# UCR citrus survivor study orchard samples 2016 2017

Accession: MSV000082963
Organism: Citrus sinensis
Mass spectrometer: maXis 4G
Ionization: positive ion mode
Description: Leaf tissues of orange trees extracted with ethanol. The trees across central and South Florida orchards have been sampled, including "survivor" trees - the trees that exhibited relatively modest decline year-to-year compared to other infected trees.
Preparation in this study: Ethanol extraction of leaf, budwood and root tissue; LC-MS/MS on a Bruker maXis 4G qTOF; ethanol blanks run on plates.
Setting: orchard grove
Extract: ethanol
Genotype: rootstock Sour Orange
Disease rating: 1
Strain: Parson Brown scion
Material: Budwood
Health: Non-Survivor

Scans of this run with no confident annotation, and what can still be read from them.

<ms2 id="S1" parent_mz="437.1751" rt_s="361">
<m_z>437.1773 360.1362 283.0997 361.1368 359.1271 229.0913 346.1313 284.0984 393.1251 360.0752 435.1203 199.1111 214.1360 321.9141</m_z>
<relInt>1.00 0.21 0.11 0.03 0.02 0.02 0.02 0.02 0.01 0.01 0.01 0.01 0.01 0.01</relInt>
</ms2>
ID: Likely formula C30H20N4 ([M+H]+, ion C30H21N4+). This scan alone may not settle the call.
Assigned peaks: 437.1773 = C30H21N4+ precursor | 360.1362 = C24H16N4+•

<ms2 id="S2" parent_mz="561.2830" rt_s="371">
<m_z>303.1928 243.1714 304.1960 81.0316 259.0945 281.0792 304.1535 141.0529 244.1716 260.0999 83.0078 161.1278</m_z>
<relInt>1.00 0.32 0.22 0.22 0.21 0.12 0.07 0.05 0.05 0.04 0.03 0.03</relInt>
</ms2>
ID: Tentative composition C32H42NaO7+.
Assigned peaks: 303.1928 = C17H28NaO3+ | 281.0792 = C15H14NaO4+ | 259.0945 = C13H16NaO4+ | 243.1714 = C15H24NaO+ | 141.0529 = C5H10NaO3+ | 81.0316 = C3H6NaO+

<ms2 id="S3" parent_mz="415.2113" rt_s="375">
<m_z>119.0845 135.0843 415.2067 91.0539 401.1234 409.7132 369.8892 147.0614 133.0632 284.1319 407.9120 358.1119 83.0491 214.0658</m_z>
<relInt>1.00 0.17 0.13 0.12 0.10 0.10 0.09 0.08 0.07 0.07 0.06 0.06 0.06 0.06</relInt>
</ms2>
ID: Likely formula C24H30O6 ([M+H]+, ion C24H31O6+).
Assigned peaks: 415.2067 = C24H31O6+ precursor | 119.0845 = C9H11+ | 91.0539 = C7H7+ | 83.0491 = C5H7O+
Possible structures (probability): Dimethyldibenzylidene sorbitol, Cc1ccc(C2OC3COC(c4ccc(C)c(C)c4)OC3C(C(O)CO)O2)cc1C as [M+H]+: 15% | CCc1ccc(C2OC3COC(c4ccc(CC)cc4)OC3C(C(O)CO)O2)cc1 as [M+H]+: 12% | Schizandrin, COc1cc2c(c(OC)c1OC)-c1c(cc(OC)c(OC)c1OC)CC(C)(O)C(C)C2 as [M+H-H2O]+: 6% | none of these: 67%

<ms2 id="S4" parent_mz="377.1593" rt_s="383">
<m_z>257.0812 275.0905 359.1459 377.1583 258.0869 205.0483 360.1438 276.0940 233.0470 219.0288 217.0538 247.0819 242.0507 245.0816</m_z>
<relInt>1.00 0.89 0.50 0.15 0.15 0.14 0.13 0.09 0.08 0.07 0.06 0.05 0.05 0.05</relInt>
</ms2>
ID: Composition C20H25O7+; not identified further. This scan alone may not settle the call.
Assigned peaks: 377.1583 = C20H25O7+ precursor | 275.0905 = C15H15O5+ loss of C5H10O2 | 257.0812 = C15H13O4+ loss of C5H12O3 | 247.0819 = C10H15O7+ loss of C10H10 | 219.0288 = C11H7O5+ loss of C9H18O2 | 205.0483 = C11H9O4+ loss of C9H16O3

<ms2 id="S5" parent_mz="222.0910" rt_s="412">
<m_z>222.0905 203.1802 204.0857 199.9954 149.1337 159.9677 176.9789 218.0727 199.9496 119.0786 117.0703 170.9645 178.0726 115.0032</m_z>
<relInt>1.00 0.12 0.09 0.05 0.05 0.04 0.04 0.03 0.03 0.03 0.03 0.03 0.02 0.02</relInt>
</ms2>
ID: Tentative composition C15H12NO+. This spectrum alone may not be enough to confirm it.

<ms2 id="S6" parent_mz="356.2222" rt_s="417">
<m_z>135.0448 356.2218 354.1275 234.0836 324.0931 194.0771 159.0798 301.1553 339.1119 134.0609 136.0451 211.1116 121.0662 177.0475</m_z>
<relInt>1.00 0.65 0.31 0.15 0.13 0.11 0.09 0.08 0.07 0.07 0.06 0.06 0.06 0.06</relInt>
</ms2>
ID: Tentative composition C22H30NO3+. This scan alone may not settle the call.
Assigned peaks: 356.2218 = C22H30NO3+ precursor | 211.1116 = C15H15O+ loss of C7H15NO2 | 159.0798 = C11H11O+ loss of C11H19NO2 | 135.0448 = C8H7O2+

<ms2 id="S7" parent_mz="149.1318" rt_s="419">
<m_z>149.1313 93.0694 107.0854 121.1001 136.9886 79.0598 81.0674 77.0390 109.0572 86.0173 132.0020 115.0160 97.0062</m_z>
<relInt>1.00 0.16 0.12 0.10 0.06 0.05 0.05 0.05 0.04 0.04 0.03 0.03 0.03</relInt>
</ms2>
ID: Composition C11H17+; not identified further. This scan alone may not settle the call.
Assigned peaks: 149.1313 = C11H17+ precursor | 121.1001 = C9H13+ loss of C2H4 | 107.0854 = C8H11+ loss of C3H6 | 93.0694 = C7H9+ loss of C4H8 | 77.0390 = C6H5+ loss of C5H12
Possible structures for C11H18O [M+H-H2O]+ (probability): 2-(4-methylcyclohex-3-en-1-yl)but-3-en-2-ol, C=CC(C)(O)C1CC=C(C)CC1: 12% | 2,5,5-trimethyl-6-methylidenebicyclo[2.2.1]heptan-2-ol, C=C1C2CC(CC2(C)O)C1(C)C: 6% | none of these: 82%

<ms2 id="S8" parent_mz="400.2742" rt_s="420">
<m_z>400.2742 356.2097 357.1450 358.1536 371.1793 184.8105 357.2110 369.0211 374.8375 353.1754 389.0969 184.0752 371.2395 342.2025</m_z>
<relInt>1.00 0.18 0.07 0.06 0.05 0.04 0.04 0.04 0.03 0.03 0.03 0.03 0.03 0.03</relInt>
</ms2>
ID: Tentative composition C27H34N3+.

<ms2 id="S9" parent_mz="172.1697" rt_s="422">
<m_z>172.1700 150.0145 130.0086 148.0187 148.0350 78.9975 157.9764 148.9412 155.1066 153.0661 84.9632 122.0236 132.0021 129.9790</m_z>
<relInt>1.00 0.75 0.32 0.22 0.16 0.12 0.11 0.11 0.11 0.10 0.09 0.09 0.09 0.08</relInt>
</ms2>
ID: Tentative composition C10H22NO+. This scan alone may not settle the call. Some main peaks are unassigned, so the spectrum may be mixed.

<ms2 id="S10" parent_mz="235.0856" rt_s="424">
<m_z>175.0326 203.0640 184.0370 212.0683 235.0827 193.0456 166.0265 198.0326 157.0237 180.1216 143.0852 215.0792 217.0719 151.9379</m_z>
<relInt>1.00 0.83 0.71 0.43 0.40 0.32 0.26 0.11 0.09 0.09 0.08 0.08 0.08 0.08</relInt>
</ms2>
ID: By mass alone: 143.0852 C11H11+. No confident formula. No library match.

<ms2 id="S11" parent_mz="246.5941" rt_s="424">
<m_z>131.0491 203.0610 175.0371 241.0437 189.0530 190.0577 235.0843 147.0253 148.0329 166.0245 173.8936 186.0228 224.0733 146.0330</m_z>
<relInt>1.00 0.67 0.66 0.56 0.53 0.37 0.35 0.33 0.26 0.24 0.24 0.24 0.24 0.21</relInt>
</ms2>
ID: No confident formula. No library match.

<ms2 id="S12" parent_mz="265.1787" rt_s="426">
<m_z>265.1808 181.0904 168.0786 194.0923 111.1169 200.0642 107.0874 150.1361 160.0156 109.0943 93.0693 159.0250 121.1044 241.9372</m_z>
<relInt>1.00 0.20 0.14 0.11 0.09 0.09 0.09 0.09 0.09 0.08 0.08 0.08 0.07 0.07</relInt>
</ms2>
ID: Tentative composition C16H25O3+. This scan alone may not settle the call.

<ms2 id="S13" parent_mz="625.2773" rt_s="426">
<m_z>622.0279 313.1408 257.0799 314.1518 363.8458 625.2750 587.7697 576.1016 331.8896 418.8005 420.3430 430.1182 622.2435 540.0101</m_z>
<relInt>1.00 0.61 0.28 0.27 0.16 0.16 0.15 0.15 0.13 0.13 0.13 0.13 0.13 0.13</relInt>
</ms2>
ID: Tentative composition C38H41O8+. This scan alone may not settle the call. Some main peaks are unassigned, so the spectrum may be mixed.

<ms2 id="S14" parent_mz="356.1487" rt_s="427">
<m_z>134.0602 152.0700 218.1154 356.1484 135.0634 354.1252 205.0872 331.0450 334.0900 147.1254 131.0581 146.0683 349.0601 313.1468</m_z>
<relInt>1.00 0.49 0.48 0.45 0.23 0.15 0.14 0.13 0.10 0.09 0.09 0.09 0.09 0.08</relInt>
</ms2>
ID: Likely formula C20H21NO5 ([M+H]+, ion C20H22NO5+).
Assigned peaks: 356.1484 = C20H22NO5+ precursor | 152.0700 = C8H10NO2+ | 134.0602 = C8H8NO+

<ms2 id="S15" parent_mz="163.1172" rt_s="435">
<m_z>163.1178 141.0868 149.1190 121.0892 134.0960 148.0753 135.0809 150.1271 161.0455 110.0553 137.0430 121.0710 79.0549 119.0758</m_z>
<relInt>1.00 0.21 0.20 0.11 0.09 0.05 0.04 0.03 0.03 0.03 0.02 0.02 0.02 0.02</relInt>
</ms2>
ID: Precursor loses C3H6 to 121.0710. No confident formula. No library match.

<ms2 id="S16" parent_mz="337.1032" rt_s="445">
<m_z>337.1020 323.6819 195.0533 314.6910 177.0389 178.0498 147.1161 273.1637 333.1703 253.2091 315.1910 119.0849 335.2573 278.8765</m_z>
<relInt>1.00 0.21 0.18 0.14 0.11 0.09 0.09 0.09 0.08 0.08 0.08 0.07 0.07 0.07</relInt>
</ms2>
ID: By mass alone: 147.1161 C11H15+, 119.0849 C9H11+. No confident formula. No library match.

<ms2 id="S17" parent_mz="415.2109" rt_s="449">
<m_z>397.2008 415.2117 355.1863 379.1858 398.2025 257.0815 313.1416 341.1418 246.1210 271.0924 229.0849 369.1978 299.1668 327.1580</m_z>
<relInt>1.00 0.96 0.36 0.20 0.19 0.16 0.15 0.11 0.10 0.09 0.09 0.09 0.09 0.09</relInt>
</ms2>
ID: Likely formula C24H30O6 ([M+H]+, ion C24H31O6+).
Assigned peaks: 415.2117 = C24H31O6+ precursor | 397.2008 = C24H29O5+ loss of H2O | 327.1580 = C20H23O4+ loss of C4H8O2 | 257.0815 = C15H13O4+ loss of C9H18O2 | 229.0849 = C14H13O3+ loss of C10H18O3

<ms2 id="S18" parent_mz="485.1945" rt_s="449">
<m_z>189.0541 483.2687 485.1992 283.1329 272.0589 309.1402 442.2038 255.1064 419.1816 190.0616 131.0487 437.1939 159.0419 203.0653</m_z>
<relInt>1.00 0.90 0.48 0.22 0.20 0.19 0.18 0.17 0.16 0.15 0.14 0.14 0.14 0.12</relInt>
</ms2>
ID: Tentative composition C30H29O6+. This scan alone may not settle the call.

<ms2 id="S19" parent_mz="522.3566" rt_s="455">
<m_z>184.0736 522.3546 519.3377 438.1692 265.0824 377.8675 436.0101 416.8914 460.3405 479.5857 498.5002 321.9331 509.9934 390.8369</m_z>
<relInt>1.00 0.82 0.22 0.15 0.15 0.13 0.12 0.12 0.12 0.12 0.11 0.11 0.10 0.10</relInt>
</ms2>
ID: Composition C26H53NO7P+; not identified further. This scan alone may not settle the call.

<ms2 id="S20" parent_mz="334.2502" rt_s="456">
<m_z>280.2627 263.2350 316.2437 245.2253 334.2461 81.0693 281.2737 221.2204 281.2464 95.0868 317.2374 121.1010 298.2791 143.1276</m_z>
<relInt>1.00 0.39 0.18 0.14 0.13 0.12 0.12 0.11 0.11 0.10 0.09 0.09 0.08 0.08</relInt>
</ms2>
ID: Tentative composition C18H37ClNO2+.
Assigned peaks: 280.2627 = C18H34NO+ loss of H3ClO | 121.1010 = C9H13+ | 81.0693 = C6H9+

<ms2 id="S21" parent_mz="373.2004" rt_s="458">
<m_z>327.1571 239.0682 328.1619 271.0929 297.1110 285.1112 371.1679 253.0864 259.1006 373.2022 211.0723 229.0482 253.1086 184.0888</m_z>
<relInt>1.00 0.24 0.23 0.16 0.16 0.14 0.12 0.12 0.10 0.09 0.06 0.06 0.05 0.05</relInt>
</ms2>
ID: Likely formula C22H28O5 ([M+H]+, ion C22H29O5+).

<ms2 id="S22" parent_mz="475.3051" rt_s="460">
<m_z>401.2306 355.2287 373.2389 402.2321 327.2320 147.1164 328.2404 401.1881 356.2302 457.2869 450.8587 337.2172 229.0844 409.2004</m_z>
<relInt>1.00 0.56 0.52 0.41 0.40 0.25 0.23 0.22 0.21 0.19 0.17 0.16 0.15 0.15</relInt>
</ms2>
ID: Composition C28H43O6+; not identified further.

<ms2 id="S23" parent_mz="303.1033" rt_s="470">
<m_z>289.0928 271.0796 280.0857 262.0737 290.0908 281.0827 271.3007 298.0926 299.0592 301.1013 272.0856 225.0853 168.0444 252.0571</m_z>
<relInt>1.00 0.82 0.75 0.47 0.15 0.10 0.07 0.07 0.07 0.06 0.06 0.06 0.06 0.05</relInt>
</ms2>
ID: Likely metal adduct ion.

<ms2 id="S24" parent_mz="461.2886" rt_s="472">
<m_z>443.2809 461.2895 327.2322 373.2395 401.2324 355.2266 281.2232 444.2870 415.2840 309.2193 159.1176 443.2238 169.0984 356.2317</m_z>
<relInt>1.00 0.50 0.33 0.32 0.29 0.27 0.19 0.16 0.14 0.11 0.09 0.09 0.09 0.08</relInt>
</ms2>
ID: Tentative composition C27H41O6+.

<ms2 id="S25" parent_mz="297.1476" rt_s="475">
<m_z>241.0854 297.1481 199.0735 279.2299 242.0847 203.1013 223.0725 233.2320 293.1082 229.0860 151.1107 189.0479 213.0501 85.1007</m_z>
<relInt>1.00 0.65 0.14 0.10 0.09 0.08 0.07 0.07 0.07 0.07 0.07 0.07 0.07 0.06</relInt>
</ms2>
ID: Likely formula C19H20O3 ([M+H]+, ion C19H21O3+). This scan alone may not settle the call.
Assigned peaks: 297.1481 = C19H21O3+ precursor | 241.0854 = C15H13O3+ loss of C4H8 | 229.0860 = C14H13O3+ loss of C5H8 | 151.1107 = C10H15O+ loss of C9H6O2 | 85.1007 = C6H13+

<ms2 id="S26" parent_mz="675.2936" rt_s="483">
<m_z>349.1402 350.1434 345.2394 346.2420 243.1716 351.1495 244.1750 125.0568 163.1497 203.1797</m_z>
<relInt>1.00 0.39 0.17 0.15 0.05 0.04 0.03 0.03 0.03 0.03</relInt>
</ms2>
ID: Tentative composition C40H44NaO8+.
Assigned peaks: 349.1402 = C20H22NaO4+ | 345.2394 = C20H34NaO3+ | 243.1716 = C15H24NaO+

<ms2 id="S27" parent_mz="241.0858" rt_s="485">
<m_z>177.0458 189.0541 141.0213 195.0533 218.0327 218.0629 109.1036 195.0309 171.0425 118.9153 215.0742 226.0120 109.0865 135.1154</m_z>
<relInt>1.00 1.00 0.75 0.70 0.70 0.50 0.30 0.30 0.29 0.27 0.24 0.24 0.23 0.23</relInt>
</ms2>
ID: Tentative composition C15H13O3+. Some main peaks are unassigned, so the spectrum may be mixed.

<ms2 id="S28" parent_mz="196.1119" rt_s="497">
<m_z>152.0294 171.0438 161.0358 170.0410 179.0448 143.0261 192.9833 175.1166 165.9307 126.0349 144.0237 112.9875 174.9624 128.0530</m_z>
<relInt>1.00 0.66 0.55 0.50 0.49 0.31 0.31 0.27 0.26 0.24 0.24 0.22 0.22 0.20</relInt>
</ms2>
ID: No confident formula. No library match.

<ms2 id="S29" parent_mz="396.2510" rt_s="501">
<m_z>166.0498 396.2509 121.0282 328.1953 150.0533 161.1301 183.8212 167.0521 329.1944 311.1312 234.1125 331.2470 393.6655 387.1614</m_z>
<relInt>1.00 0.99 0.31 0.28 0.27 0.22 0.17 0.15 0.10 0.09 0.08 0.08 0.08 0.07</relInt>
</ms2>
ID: Tentative composition C23H35NNaO3+.
Assigned peaks: 396.2509 = C23H35NNaO3+ precursor | 234.1125 = C13H16NO3+ loss of C10H19Na | 166.0498 = C8H8NO3+ | 150.0533 = C6H9NNaO2+ | 121.0282 = C7H5O2+
